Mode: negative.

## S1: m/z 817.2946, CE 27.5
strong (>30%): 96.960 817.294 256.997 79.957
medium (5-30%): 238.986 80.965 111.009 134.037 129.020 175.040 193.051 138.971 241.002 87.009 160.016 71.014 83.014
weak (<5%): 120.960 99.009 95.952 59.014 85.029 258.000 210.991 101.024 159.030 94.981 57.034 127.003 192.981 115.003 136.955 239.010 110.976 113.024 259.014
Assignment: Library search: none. No confident formula. Fragments with one fitting formula: 129.020 C5H5O4-, 111.009 C5H3O3-, 87.009 C3H3O3-, 83.014 C4H3O2-, 71.014 C3H3O2-.

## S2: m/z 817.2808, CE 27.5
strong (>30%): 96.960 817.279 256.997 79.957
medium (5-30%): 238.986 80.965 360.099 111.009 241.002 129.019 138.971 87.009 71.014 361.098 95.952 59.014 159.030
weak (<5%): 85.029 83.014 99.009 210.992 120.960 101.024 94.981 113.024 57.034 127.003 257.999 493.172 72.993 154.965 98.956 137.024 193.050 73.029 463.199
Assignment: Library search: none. No confident formula. Fragments with one fitting formula: 111.009 C5H3O3-, 87.009 C3H3O3-, 71.014 C3H3O2-, 59.014 C2H3O2-.

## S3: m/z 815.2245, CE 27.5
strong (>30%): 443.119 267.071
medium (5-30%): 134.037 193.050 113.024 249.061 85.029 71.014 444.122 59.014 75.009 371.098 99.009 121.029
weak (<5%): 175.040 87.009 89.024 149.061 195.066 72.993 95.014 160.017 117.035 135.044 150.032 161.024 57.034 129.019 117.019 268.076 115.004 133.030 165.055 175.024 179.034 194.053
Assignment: Ion formula probably C35H43O22-.

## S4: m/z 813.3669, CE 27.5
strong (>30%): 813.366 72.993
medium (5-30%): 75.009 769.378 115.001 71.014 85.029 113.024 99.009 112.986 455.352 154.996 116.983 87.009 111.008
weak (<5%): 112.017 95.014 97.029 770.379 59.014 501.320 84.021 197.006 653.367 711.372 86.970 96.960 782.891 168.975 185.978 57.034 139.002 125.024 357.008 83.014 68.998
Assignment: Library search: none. No confident formula. Mass differences fit CO2 to 769.378. Fragments with one fitting formula: 113.024 C5H5O3-, 99.009 C4H3O3-, 95.014 C5H3O2-, 87.009 C3H3O3-, 85.029 C4H5O2-, 75.009 C2H3O3-, 72.993 C2HO3-, 71.014 C3H3O2-, 59.014 C2H3O2-. Often a marker: 113.024 (hexuronic acid or hexose fragment); isomers are possible.

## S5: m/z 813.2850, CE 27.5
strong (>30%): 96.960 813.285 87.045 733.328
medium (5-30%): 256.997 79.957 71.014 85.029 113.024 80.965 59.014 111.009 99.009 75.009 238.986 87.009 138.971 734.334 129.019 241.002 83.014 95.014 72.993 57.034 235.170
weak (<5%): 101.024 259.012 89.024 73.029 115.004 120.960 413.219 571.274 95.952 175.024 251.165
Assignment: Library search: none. No confident formula. Mass differences fit SO3 to 733.328. Fragments with one fitting formula: 113.024 C5H5O3-, 111.009 C5H3O3-, 99.009 C4H3O3-, 95.014 C5H3O2-, 87.045 C4H7O2-, 87.009 C3H3O3-, 85.029 C4H5O2-, 83.014 C4H3O2-, 75.009 C2H3O3-, 72.993 C2HO3-, 71.014 C3H3O2-, 59.014 C2H3O2-, 57.034 C3H5O-. Often a marker: 113.024 (hexuronic acid or hexose fragment); isomers are possible.

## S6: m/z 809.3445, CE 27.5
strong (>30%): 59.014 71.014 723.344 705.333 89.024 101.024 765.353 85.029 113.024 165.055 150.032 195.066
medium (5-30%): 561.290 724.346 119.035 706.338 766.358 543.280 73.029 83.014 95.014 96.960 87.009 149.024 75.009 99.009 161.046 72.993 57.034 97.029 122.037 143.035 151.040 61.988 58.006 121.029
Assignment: C36H57O20-; most likely C36H58O20 as [M-H]-. No structure assigned. Class: Prenol lipids. (p = 0.86).
Peak formulas, by exact mass: m/z 723.344 C33H55O17- (loss of C3H2O3) | m/z 705.333 C33H53O16- (loss of C3H4O4) | m/z 543.280 C27H43O11- | m/z 195.066 C10H11O4- | m/z 165.055 C9H9O3- | m/z 161.046 C6H9O5- | m/z 151.040 C8H7O3- | m/z 150.032 C8H6O3-• | m/z 149.024 C8H5O3- | m/z 143.035 C6H7O4- | m/z 121.029 C7H5O2- | m/z 119.035 C4H7O4- | m/z 113.024 C5H5O3- | m/z 101.024 C4H5O3- | m/z 99.009 C4H3O3- | m/z 97.029 C5H5O2- | m/z 95.014 C5H3O2- | m/z 89.024 C3H5O3- | m/z 87.009 C3H3O3- | m/z 85.029 C4H5O2- | m/z 83.014 C4H3O2- | m/z 75.009 C2H3O3- | m/z 73.029 C3H5O2- | m/z 72.993 C2HO3- | m/z 71.014 C3H3O2- | m/z 59.014 C2H3O2- | m/z 57.034 C3H5O-

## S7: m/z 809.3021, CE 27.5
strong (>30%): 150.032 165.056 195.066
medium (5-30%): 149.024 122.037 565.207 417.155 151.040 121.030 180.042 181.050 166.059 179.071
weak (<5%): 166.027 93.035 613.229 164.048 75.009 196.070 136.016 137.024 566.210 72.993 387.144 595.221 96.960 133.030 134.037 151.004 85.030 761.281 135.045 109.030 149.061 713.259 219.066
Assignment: Tentatively COc1cc(C(O)C(CO)Oc2c(OC)cc(C3OCC4C(c5cc(OC)c(OC(CO)C(O)c6ccc(O)c(OC)c6)c(OC)c5)OCC34)cc2OC)ccc1O or a related isomer (C42H50O16, [M-H]-). (p = 0.52).
Possible structures for C42H50O16 [M-H]- (probability): COc1cc(C(O)C(CO)Oc2c(OC)cc(C3OCC4C(c5cc(OC)c(OC(CO)C(O)c6ccc(O)c(OC)c6)c(OC)c5)OCC34)cc2OC)ccc1O (17%) | COc1cc(C(O)C(CO)Oc2ccc(C(O)C(CO)Oc3c(OC)cc(C4OCC5C(c6cc(OC)c(O)c(OC)c6)OCC45)cc3OC)cc2OC)ccc1O (8%) | COc1cc(C(O)C(CO)Oc2c(OC)cc(C3OCC4C(c5cc(OC)c(OC(CO)C(O)c6cccc(O)c6OC)c(OC)c5)OCC34)cc2OC)ccc1O (3%) | none of these (72%)
Peak formulas, by exact mass: m/z 613.229 C32H37O12- (loss of C10H12O4) | m/z 417.155 C22H25O8- | m/z 195.066 C10H11O4- | m/z 181.050 C9H9O4- | m/z 179.071 C10H11O3- | m/z 165.056 C9H9O3- | m/z 151.040 C8H7O3- | m/z 150.032 C8H6O3-• | m/z 149.024 C8H5O3- | m/z 122.037 C7H6O2-• | m/z 121.030 C7H5O2- | m/z 93.035 C6H5O-

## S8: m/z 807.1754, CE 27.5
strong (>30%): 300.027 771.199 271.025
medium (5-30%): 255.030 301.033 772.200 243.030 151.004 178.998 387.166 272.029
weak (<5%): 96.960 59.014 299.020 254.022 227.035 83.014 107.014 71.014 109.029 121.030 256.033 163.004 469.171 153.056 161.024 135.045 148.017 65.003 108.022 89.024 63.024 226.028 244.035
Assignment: C33H40ClO21-; most likely C33H40O21 as [M+Cl]-. No structure assigned. Class: Flavonoids. (p = 0.97).
Possible structures for C33H40O21 [M+Cl]- (probability): quercetin-3-O-glc-1-3-rham-1-6-glucoside, CC1OC(OCC2OC(Oc3c(-c4ccc(O)c(O)c4)oc4cc(O)cc(O)c4c3=O)C(O)C(O)C2O)C(O)C(OC2OC(CO)C(O)C(O)C2O)C1O (9%) | Peruvianoside III, CC1OC(OCC2OC(Oc3c(-c4ccc(O)c(O)c4)oc4cc(O)cc(O)c4c3=O)C(OC3OC(CO)C(O)C(O)C3O)C(O)C2O)C(O)C(O)C1O (9%) | CC1OC(OCC2OC(Oc3c(-c4ccc(O)c(O)c4)oc4cc(O)cc(O)c4c3=O)C(O)C(O)C2OC2OC(CO)C(O)C(O)C2O)C(O)C(O)C1O (7%) | none of these (75%)
Peak formulas, by exact mass: m/z 771.199 C33H39O21- (loss of HCl) | m/z 387.166 C18H27O9- | m/z 300.027 C15H8O7-• | m/z 243.030 C13H7O5-

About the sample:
Organism listed for the study: Bassia scoparia
Acquired on: Q Exactive
Dataset: Reference metabolome of Bassia scoparia, several tissues, redundant spectra removed
